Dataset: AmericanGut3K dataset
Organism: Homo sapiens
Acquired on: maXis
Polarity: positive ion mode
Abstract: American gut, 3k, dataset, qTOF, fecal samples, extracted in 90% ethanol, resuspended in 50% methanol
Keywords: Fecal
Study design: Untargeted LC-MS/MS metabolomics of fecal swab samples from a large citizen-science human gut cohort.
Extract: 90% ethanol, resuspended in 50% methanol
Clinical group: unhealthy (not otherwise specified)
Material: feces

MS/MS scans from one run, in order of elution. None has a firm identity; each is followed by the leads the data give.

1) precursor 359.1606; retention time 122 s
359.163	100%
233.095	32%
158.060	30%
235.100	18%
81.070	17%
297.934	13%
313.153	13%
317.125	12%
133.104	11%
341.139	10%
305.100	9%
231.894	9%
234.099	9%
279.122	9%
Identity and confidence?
By mass alone: 81.070 C6H9+.

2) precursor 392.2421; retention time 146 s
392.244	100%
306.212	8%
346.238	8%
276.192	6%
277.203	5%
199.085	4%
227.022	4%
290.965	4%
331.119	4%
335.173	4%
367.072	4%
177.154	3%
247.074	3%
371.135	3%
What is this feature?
Ion formula C22H34NO5+; adduct and structure open. This scan alone may not settle the call.

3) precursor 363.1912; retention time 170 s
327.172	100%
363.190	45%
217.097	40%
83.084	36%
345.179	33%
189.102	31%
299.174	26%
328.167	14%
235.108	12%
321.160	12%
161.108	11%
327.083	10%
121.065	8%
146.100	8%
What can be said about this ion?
Likely formula C19H26N2O5 ([M+H]+, ion C19H27N2O5+).
